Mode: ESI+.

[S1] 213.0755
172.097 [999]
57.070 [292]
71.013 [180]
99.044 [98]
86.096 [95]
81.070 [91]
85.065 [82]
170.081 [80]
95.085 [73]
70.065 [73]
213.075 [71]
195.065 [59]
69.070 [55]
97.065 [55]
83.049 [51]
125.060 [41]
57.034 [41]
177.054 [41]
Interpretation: Ion formula C10H13O5+; adduct and structure open. Much of the strong signal is not assigned to this ion. Retention 7 s.

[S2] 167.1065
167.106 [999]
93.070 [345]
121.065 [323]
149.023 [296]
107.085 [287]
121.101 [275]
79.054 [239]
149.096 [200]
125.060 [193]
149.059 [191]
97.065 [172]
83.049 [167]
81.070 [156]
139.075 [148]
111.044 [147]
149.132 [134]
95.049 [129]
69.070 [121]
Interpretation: Ion C10H15O2+, likely [M+H]+ of C10H14O2; structure open. Retention 8 s.
Fragment ions: m/z 69.070 C5H9+ loss of C5H6O2; m/z 79.054 C6H7+ loss of C4H8O2; m/z 81.070 C6H9+ loss of C4H6O2; m/z 83.049 C5H7O+ loss of C5H8O; m/z 93.070 C7H9+ loss of C3H6O2; m/z 95.049 C6H7O+ loss of C4H8O; m/z 97.065 C6H9O+ loss of C4H6O; m/z 107.085 C8H11+ loss of C2H4O2; m/z 111.044 C6H7O2+ loss of C4H8; m/z 121.065 C8H9O+ loss of C2H6O; m/z 125.060 C7H9O2+ loss of C3H6; m/z 139.075 C8H11O2+ loss of C2H4; m/z 149.096 C10H13O+ loss of H2O; m/z 167.106 C10H15O2+ (precursor)

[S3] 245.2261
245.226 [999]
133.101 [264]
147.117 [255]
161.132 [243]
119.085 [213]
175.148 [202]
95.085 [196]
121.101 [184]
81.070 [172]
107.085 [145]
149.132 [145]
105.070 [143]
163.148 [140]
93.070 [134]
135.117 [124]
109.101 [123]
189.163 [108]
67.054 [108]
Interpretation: Neutral losses: C4H8 to 189.163. Small ions: 163.148 C12H19+, 161.132 C12H17+, 149.132 C11H17+, 147.117 C11H15+, 135.117 C10H15+, 133.101 C10H13+, 119.085 C9H11+, 109.101 C8H13+, 107.085 C8H11+, 105.070 C8H9+, 95.085 C7H11+, 93.070 C7H9+, 81.070 C6H9+, 67.054 C5H7+. No formula scored well. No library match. Retention 9 s.

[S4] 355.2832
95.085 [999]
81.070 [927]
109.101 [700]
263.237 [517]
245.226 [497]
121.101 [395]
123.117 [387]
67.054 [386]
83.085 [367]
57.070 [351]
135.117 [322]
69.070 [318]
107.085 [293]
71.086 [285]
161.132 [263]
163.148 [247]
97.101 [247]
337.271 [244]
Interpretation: Ion C21H39O4+, likely [M+H]+ of C21H38O4; structure open. Retention 9 s.
Fragment ions: m/z 57.070 C4H9+; m/z 67.054 C5H7+; m/z 69.070 C5H9+; m/z 71.086 C5H11+; m/z 81.070 C6H9+; m/z 83.085 C6H11+; m/z 95.085 C7H11+; m/z 97.101 C7H13+; m/z 107.085 C8H11+; m/z 109.101 C8H13+; m/z 123.117 C9H15+; m/z 135.117 C10H15+; m/z 161.132 C12H17+ loss of C9H22O4; m/z 163.148 C12H19+ loss of C9H20O4; m/z 245.226 C18H29+ loss of C3H10O4; m/z 263.237 C18H31O+ loss of C3H8O3

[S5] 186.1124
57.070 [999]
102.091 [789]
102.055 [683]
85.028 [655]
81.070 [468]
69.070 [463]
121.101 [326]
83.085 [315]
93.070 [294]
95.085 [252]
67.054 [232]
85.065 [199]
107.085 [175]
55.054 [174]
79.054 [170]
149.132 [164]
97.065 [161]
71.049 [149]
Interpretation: Ion C9H16NO3+, likely [M+H]+ of C9H15NO3; structure open. Retention 9 s.
Possible structures for C9H15NO3 [M+H]+ (probability): 7% CC(=O)CC(=O)NC(=O)CC(C)C (in silico); 6% 2-methyl-N-(3-oxobutanoyl)butanamide, CCC(C)C(=O)NC(=O)CC(C)=O; 4% N-(3-oxobutanoyl)pentanamide, CCCCC(=O)NC(=O)CC(C)=O; 83% something else
Fragment ions: m/z 55.054 C4H7+ loss of C5H9NO3; m/z 57.070 C4H9+ loss of C5H7NO3; m/z 67.054 C5H7+ loss of C4H9NO3; m/z 69.070 C5H9+ loss of C4H7NO3; m/z 71.049 C4H7O+ loss of C5H9NO2; m/z 79.054 C6H7+ loss of C3H9NO3; m/z 81.070 C6H9+ loss of C3H7NO3; m/z 83.085 C6H11+ loss of C3H5NO3; m/z 85.028 C4H5O2+ loss of C5H11NO; m/z 85.065 C5H9O+ loss of C4H7NO2; m/z 93.070 C7H9+ loss of C2H7NO3; m/z 95.085 C7H11+ loss of C2H5NO3; m/z 97.065 C6H9O+ loss of C3H7NO2; m/z 102.055 C4H8NO2+ loss of C5H8O; m/z 102.091 C5H12NO+ loss of C4H4O2; m/z 107.085 C8H11+ loss of CH5NO3

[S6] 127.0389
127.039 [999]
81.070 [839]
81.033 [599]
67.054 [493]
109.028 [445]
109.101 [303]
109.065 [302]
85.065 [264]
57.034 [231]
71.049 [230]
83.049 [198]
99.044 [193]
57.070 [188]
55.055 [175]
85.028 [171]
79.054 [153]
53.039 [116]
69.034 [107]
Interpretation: Ion formula C6H7O3+; adduct and structure open. Retention 10 s.
Fragment ions: m/z 53.039 C4H5+ loss of C2H2O3; m/z 55.055 C4H7+ loss of C2O3; m/z 57.034 C3H5O+ loss of C3H2O2; m/z 69.034 C4H5O+ loss of C2H2O2; m/z 71.049 C4H7O+ loss of C2O2; m/z 81.033 C5H5O+ loss of CH2O2; m/z 83.049 C5H7O+ loss of CO2; m/z 85.028 C4H5O2+ loss of C2H2O; m/z 99.044 C5H7O2+ loss of CO; m/z 109.028 C6H5O2+ loss of H2O; m/z 127.039 C6H7O3+ (precursor)

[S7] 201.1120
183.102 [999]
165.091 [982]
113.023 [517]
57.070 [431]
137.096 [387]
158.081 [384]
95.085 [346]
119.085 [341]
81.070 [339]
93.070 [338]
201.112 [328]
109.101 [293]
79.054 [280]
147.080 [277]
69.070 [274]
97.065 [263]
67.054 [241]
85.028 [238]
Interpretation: Ion C10H17O4+, likely [M+H]+ of C10H16O4; structure open. Retention 10 s.
Fragment ions: m/z 57.070 C4H9+ loss of C6H8O4; m/z 67.054 C5H7+ loss of C5H10O4; m/z 69.070 C5H9+ loss of C5H8O4; m/z 79.054 C6H7+ loss of C4H10O4; m/z 81.070 C6H9+ loss of C4H8O4; m/z 85.028 C4H5O2+ loss of C6H12O2; m/z 93.070 C7H9+ loss of C3H8O4; m/z 95.085 C7H11+ loss of C3H6O4; m/z 97.065 C6H9O+ loss of C4H8O3; m/z 109.101 C8H13+ loss of C2H4O4; m/z 113.023 C5H5O3+ loss of C5H12O; m/z 119.085 C9H11+ loss of CH6O4; m/z 137.096 C9H13O+ loss of CH2O2 + H2O; m/z 147.080 C10H11O+ loss of 3 H2O; m/z 165.091 C10H13O2+ loss of 2 H2O; m/z 183.102 C10H15O3+ loss of H2O; m/z 201.112 C10H17O4+ (precursor)

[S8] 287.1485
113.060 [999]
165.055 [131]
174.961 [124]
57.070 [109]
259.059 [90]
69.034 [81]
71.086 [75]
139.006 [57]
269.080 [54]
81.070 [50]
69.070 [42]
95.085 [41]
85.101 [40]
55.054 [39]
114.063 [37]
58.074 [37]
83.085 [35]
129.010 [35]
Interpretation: [M+H]+ of C14H22O6; best candidate, uncertain: C=C(C)C(=O)OCCOCCOCCOC(=O)C(=C)C. Retention 10 s.
Possible structures for C14H22O6 [M+H]+ (probability): 56% C=C(C)C(=O)OCCOCCOCCOC(=O)C(=C)C; 44% something else
Fragment ions: m/z 57.070 C4H9+; m/z 69.034 C4H5O+; m/z 69.070 C5H9+; m/z 71.086 C5H11+; m/z 81.070 C6H9+; m/z 95.085 C7H11+ loss of C7H12O6; m/z 113.060 C6H9O2+ loss of C8H14O4

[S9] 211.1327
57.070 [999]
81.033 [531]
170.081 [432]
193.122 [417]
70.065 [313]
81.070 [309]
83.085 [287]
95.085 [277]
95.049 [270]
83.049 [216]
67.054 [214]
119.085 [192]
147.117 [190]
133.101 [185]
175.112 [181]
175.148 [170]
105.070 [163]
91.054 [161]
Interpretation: Neutral losses: H2O to 193.122, 2 H2O to 175.112, CH2O2 + H2O to 147.117. Small ions: 147.117 C11H15+, 133.101 C10H13+, 119.085 C9H11+, 105.070 C8H9+, 95.085 C7H11+, 95.049 C6H7O+, 91.054 C7H7+, 83.085 C6H11+, 83.049 C5H7O+, 81.070 C6H9+, 81.033 C5H5O+, 67.054 C5H7+, 57.070 C4H9+. No formula scored well. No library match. Retention 10 s.

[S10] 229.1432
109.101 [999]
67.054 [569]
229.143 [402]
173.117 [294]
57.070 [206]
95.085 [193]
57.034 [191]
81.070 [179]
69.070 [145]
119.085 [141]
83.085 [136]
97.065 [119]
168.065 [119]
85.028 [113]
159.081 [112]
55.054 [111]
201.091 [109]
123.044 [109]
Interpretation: Ion C12H21O4+, likely [M+H]+ of C12H20O4; structure open. Retention 10 s.
Fragment ions: m/z 55.054 C4H7+ loss of C8H14O4; m/z 57.034 C3H5O+ loss of C9H16O3; m/z 57.070 C4H9+ loss of C8H12O4; m/z 67.054 C5H7+ loss of C7H14O4; m/z 69.070 C5H9+ loss of C7H12O4; m/z 81.070 C6H9+ loss of C6H12O4; m/z 83.085 C6H11+ loss of C6H10O4; m/z 85.028 C4H5O2+ loss of C8H16O2; m/z 95.085 C7H11+ loss of C5H10O4; m/z 97.065 C6H9O+ loss of C6H12O3; m/z 109.101 C8H13+ loss of C4H8O4; m/z 119.085 C9H11+ loss of C3H10O4; m/z 123.044 C7H7O2+ loss of C5H14O2; m/z 159.081 C11H11O+ loss of CH10O3; m/z 173.117 C9H17O3+ loss of C3H4O; m/z 229.143 C12H21O4+ (precursor)

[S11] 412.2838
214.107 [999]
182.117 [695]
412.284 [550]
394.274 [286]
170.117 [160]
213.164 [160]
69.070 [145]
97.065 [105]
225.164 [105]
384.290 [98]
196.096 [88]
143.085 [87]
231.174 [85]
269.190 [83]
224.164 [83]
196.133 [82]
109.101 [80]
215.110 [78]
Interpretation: Ion formula C26H38NO3+; adduct and structure open. Likely class: Prenol lipids. Retention 11 s.
Fragment ions: m/z 69.070 C5H9+; m/z 97.065 C6H9O+; m/z 109.101 C8H13+; m/z 143.085 C11H11+; m/z 170.117 C9H16NO2+; m/z 182.117 C10H16NO2+; m/z 196.096 C10H14NO3+; m/z 196.133 C11H18NO2+; m/z 213.164 C16H21+ loss of C10H17NO3; m/z 224.164 C13H22NO2+ loss of C13H16O; m/z 225.164 C17H21+ loss of C9H17NO3; m/z 231.174 C16H23O+ loss of C10H15NO2; m/z 269.190 C19H25O+ loss of C7H13NO2; m/z 384.290 C25H38NO2+ loss of CO; m/z 394.274 C26H36NO2+ loss of H2O; m/z 412.284 C26H38NO3+ (precursor)

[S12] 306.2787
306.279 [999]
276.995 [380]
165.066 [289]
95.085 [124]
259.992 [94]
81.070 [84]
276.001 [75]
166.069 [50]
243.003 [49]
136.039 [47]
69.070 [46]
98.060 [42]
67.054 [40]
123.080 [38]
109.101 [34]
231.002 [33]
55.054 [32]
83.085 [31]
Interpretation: Ion formula probably C20H36NO+. Retention 11 s.

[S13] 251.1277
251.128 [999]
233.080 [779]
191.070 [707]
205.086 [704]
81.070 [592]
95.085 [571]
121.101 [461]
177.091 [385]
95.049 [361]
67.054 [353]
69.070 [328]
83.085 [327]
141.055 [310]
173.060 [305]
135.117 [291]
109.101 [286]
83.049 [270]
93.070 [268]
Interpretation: Ion formula C14H19O4+; adduct and structure open. Retention 12 s.
Fragment ions: m/z 67.054 C5H7+ loss of C9H12O4; m/z 69.070 C5H9+ loss of C9H10O4; m/z 81.070 C6H9+ loss of C8H10O4; m/z 83.049 C5H7O+ loss of C9H12O3; m/z 83.085 C6H11+ loss of C8H8O4; m/z 93.070 C7H9+ loss of C7H10O4; m/z 95.049 C6H7O+ loss of C8H12O3; m/z 95.085 C7H11+ loss of C7H8O4; m/z 109.101 C8H13+ loss of C6H6O4; m/z 135.117 C10H15+ loss of C4H4O4; m/z 141.055 C7H9O3+ loss of C7H10O; m/z 173.060 C11H9O2+ loss of C3H10O2; m/z 177.091 C11H13O2+ loss of C3H6O2; m/z 191.070 C11H11O3+ loss of C3H8O; m/z 205.086 C12H13O3+ loss of C2H6O; m/z 251.128 C14H19O4+ (precursor)

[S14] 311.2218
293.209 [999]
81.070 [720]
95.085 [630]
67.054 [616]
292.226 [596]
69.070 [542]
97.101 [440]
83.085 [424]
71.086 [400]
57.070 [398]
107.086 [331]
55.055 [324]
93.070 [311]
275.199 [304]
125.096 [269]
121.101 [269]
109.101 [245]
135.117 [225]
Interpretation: Ion formula C18H31O4+; adduct and structure open. Retention 12 s.
Fragment ions: m/z 55.055 C4H7+; m/z 57.070 C4H9+; m/z 67.054 C5H7+; m/z 69.070 C5H9+; m/z 71.086 C5H11+; m/z 81.070 C6H9+; m/z 83.085 C6H11+; m/z 93.070 C7H9+; m/z 95.085 C7H11+; m/z 97.101 C7H13+; m/z 107.086 C8H11+; m/z 109.101 C8H13+; m/z 125.096 C8H13O+ loss of C10H18O3; m/z 135.117 C10H15+ loss of C8H16O4; m/z 275.199 C18H27O2+ loss of 2 H2O

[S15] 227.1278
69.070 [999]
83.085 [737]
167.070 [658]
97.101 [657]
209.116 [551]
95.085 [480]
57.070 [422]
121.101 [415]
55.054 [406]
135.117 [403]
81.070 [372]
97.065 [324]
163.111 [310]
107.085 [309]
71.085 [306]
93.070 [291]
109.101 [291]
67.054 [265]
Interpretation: Neutral losses: H2O to 209.116, CH2O2 + H2O to 163.111, C5H8O4 to 95.085, C6H10O4 to 81.070. Small ions: 167.070 C9H11O3+, 163.111 C11H15O+, 135.117 C10H15+, 109.101 C8H13+, 107.085 C8H11+, 97.101 C7H13+, 97.065 C6H9O+, 95.085 C7H11+, 93.070 C7H9+, 83.085 C6H11+, 81.070 C6H9+, 71.085 C5H11+, 69.070 C5H9+, 67.054 C5H7+, 57.070 C4H9+, 55.054 C4H7+. No formula scored well. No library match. Retention 12 s.

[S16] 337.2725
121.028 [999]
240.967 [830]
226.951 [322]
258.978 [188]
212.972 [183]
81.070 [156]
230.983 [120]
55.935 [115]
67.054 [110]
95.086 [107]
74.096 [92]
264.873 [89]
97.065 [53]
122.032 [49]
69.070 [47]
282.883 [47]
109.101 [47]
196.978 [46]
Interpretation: Ion formula C21H37O3+; adduct and structure open. A better scan would help confirm this. Much of the strong signal is not assigned to this ion. Retention 13 s.

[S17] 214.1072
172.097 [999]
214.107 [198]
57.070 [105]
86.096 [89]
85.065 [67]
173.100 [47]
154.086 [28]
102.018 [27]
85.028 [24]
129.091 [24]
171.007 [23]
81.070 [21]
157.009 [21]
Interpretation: Ion C10H16NO4+, likely [M+H]+ of C10H15NO4; structure open. Retention 14 s.
Fragment ions: m/z 57.070 C4H9+ loss of C6H7NO4; m/z 85.065 C5H9O+ loss of C5H7NO3; m/z 86.096 C5H12N+ loss of C5H4O4; m/z 172.097 C8H14NO3+ loss of C2H2O; m/z 214.107 C10H16NO4+ (precursor)

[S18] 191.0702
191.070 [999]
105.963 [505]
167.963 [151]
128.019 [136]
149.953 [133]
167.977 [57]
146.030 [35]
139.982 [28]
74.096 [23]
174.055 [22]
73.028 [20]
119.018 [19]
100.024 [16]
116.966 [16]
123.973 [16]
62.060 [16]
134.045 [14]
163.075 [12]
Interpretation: Ion formula probably C11H11O3+. A better scan would help confirm this. Retention 14 s.

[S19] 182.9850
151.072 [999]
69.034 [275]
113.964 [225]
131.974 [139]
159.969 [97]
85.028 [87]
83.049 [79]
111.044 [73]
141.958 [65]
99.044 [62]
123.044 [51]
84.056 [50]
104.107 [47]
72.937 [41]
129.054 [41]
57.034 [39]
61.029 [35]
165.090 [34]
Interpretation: Reads as iron adduct ion (FeC5H7N2O2+). A better scan would help confirm this. Retention 14 s.

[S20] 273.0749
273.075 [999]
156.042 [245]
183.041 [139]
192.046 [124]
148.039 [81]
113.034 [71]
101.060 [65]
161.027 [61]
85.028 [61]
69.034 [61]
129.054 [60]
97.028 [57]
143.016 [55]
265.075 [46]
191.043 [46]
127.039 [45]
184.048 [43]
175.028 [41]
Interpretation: Small ions: 129.054 C6H9O3+, 127.039 C6H7O3+, 113.034 C4H5N2O2+, 101.060 C5H9O2+, 97.028 C5H5O2+, 85.028 C4H5O2+, 69.034 C4H5O+. No formula scored well. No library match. Retention 15 s.

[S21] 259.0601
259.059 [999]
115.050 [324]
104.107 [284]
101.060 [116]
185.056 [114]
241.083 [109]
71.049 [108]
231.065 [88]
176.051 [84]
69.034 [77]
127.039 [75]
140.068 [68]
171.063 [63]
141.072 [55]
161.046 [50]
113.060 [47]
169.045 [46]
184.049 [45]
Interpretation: Neutral losses: CO to 231.065. Small ions: 127.039 C6H7O3+, 115.050 C4H7N2O2+, 104.107 C5H14NO+, 101.060 C5H9O2+, 71.049 C4H7O+, 69.034 C4H5O+. No formula scored well. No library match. Retention 15 s.

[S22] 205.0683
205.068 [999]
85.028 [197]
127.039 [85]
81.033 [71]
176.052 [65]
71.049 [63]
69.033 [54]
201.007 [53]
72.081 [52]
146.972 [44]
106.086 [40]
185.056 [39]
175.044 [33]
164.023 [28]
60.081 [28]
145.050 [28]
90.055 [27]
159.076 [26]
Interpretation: Ion formula probably C6H14NaO6+. A better scan would help confirm this. Retention 16 s.

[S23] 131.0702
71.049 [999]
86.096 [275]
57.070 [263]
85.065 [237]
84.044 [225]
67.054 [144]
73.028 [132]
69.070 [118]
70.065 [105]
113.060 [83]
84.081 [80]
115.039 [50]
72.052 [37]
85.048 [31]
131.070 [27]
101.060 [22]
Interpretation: Neutral losses: CH2O2 to 85.065, C2H4O2 to 71.049, CH2O2 + H2O to 67.054, C2H2O3 to 57.070. Small ions: 113.060 C6H9O2+, 85.065 C5H9O+, 84.044 C4H6NO+, 73.028 C3H5O2+, 71.049 C4H7O+, 70.065 C4H8N+, 69.070 C5H9+, 67.054 C5H7+, 57.070 C4H9+. No formula scored well. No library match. Retention 17 s.

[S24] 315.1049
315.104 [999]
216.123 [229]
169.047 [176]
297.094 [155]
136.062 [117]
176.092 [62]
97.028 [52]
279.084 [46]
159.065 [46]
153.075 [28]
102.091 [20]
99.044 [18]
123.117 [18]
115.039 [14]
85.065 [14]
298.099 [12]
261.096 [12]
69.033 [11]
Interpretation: Ion formula C12H20NaO8+; adduct and structure open. Retention 17 s.
Fragment ions: m/z 69.033 C4H5O+; m/z 85.065 C5H9O+; m/z 97.028 C5H5O2+; m/z 99.044 C5H7O2+; m/z 115.039 C5H7O3+; m/z 123.117 C9H15+ loss of C3H5NaO8; m/z 153.075 C5H13O5+ loss of C7H7NaO3; m/z 159.065 C7H11O4+ loss of C5H9NaO4; m/z 169.047 C6H10NaO4+ loss of C6H10O4; m/z 261.096 C11H17O7+ loss of CH3NaO; m/z 297.094 C12H18NaO7+ loss of H2O; m/z 315.104 C12H20NaO8+ (precursor)

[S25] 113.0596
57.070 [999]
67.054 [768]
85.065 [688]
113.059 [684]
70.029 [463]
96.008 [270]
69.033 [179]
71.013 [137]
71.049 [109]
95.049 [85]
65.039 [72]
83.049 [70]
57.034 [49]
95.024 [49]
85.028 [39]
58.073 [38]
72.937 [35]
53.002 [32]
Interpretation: Ion C6H9O2+, likely [M+H]+ of C6H8O2; structure open. Retention 17 s.
Fragment ions: m/z 57.034 C3H5O+ loss of C3H4O; m/z 57.070 C4H9+ loss of C2O2; m/z 65.039 C5H5+ loss of CH4O2; m/z 67.054 C5H7+ loss of CH2O2; m/z 69.033 C4H5O+ loss of C2H4O; m/z 71.013 C3H3O2+ loss of C3H6; m/z 71.049 C4H7O+ loss of C2H2O; m/z 83.049 C5H7O+ loss of CH2O; m/z 85.065 C5H9O+ loss of CO; m/z 95.049 C6H7O+ loss of H2O; m/z 113.059 C6H9O2+ (precursor)

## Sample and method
Sample origin: Alternaria
Acquired on: Q Exactive
Preparation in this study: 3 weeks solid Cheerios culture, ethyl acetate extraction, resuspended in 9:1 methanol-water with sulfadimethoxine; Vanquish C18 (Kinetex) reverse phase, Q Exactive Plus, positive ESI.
Extract: ethyl acetate
Material: fungal culture extract
Method: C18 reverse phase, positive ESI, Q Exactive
Time: 3 weeks
Title: Chemical and Genetic Fungal Diversity
Repository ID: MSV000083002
